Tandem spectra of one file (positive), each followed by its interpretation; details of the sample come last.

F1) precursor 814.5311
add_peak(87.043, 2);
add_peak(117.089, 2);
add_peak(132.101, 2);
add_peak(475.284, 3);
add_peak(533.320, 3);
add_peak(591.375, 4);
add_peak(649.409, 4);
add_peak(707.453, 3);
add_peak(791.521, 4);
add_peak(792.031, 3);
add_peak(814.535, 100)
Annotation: Ion formula probably C45H78NNaO8P+. This ion alone may not settle the call. Confidence 0.71. Retention 638 s.
Assigned peaks: m/z 132.101 C6H14NO2+ | m/z 533.320 C25H51NaO8P+ | m/z 591.375 C32H57NaO6P+ | m/z 814.535 C45H78NNaO8P+ (precursor)

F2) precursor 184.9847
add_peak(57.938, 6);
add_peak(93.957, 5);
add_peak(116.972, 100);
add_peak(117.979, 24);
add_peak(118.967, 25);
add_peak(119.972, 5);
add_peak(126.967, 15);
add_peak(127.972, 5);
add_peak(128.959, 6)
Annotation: Reads as inorganic or metal-containing ion. Confidence 0.80. Retention 683 s.

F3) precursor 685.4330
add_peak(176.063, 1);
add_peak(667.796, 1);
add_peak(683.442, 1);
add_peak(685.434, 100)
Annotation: Ion formula probably C42H63NaO4P+. This ion alone may not settle the call. Retention 708 s.

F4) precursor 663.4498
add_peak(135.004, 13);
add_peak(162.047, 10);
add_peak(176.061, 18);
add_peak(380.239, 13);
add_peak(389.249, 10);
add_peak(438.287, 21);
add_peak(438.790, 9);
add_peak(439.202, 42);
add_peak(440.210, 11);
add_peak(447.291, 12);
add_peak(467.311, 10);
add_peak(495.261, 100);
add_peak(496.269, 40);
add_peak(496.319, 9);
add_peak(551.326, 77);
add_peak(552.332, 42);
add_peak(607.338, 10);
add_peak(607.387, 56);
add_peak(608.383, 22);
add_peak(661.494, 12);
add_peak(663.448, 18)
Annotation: Likely Tris(2,4-di-tert-butylphenyl)phosphate, CC(C)(C)c1ccc(OP(=O)(Oc2ccc(C(C)(C)C)cc2C(C)(C)C)Oc2ccc(C(C)(C)C)cc2C(C)(C)C)c(C(C)(C)C)c1 (C42H63O4P, [M+H]+). Retention 709 s.

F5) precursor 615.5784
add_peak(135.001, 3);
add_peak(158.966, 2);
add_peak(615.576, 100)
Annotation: Reads as inorganic or metal-containing ion. This scan alone may not settle the call. Confidence 0.78. Retention 710 s.

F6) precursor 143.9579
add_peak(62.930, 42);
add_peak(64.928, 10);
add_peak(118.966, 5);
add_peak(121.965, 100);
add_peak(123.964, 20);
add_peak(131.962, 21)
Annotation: Reads as inorganic or metal-containing ion. Confidence 0.80. Retention 714 s.

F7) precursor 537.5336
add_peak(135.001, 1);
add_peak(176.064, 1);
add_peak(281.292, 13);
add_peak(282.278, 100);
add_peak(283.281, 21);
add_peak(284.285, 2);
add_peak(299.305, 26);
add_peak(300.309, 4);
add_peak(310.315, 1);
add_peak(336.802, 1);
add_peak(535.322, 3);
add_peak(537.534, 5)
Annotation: [M+H]+ of C34H68N2O2; a weak lead is N-[2-(hexadecanoylamino)ethyl]hexadecanamide, CCCCCCCCCCCCCCCC(=O)NCCNC(=O)CCCCCCCCCCCCCCC or something close to it. This scan alone may not settle the call. Confidence 0.58. Retention 718 s.
Structure candidates for C34H68N2O2 [M+H]+, most likely first: N-[2-(hexadecanoylamino)ethyl]hexadecanamide, CCCCCCCCCCCCCCCC(=O)NCCNC(=O)CCCCCCCCCCCCCCC, p=0.58 | something else, p=0.42
Assigned peaks: m/z 282.278 C18H36NO+ | m/z 299.305 C18H39N2O+ | m/z 537.534 C34H69N2O2+ (precursor)

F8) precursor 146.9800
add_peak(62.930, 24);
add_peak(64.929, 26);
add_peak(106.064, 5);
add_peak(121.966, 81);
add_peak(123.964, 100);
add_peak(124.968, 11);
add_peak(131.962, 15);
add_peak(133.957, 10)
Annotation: Reads as inorganic or metal-containing ion. Confidence 0.80. Retention 721 s.

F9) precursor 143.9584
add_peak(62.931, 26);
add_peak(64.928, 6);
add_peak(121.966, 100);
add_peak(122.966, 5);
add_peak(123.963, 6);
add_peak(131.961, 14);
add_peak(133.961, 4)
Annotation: Reads as inorganic or metal-containing ion. Confidence 0.80. Retention 748 s.

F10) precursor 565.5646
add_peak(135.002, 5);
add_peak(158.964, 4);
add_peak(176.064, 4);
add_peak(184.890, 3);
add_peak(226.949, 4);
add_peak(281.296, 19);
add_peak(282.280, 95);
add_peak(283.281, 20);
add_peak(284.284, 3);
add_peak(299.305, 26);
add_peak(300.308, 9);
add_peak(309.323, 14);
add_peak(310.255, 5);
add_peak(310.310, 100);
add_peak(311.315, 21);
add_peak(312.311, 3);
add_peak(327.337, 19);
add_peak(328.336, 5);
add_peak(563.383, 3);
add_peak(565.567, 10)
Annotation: [M+H]+ of C36H72N2O2; a weak lead is N-[2-(hexadecanoylamino)ethyl]octadecanamide, CCCCCCCCCCCCCCCCCC(=O)NCCNC(=O)CCCCCCCCCCCCCCC or something close to it. Class: Fatty Acyls. Confidence 0.63. Retention 786 s.
Structure candidates for C36H72N2O2 [M+H]+, most likely first: N-[2-(hexadecanoylamino)ethyl]octadecanamide, CCCCCCCCCCCCCCCCCC(=O)NCCNC(=O)CCCCCCCCCCCCCCC, p=0.63 | something else, p=0.37
Assigned peaks: m/z 281.296 C18H37N2+ | m/z 282.280 C18H36NO+ | m/z 299.305 C18H39N2O+ | m/z 310.310 C20H40NO+ | m/z 327.337 C20H43N2O+ | m/z 565.567 C36H73N2O2+ (precursor)

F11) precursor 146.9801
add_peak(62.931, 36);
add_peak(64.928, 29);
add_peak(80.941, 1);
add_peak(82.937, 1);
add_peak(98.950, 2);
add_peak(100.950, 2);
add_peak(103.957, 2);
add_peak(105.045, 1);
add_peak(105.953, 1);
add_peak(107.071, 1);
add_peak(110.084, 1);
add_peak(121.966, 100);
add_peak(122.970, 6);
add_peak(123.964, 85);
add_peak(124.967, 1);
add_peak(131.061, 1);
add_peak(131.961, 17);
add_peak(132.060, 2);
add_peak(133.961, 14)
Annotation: Reads as inorganic or metal-containing ion. Confidence 0.80. Retention 789 s.

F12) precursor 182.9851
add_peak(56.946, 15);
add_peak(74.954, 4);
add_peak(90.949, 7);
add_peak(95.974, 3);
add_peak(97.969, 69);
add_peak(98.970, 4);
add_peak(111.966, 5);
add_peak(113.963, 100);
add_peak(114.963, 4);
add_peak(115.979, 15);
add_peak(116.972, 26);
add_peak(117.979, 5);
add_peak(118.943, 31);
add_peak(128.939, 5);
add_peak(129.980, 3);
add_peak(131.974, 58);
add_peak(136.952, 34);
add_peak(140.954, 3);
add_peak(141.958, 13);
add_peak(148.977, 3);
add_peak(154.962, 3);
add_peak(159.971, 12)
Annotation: Reads as inorganic or metal-containing ion. Confidence 0.80. Retention 803 s.

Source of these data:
Source given for the study: food metagenome
Mass spectrometer: maXis
Study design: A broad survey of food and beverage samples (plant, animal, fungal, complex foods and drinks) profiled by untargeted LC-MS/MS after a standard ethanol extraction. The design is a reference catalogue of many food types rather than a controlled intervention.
Material: Cheese_sheep_hard
Method: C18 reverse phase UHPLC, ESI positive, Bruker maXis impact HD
Setting: solid material, frozen
Extract: ethanol-water (19:1)
Project: GFOP - Food - Beverage - Data set 1
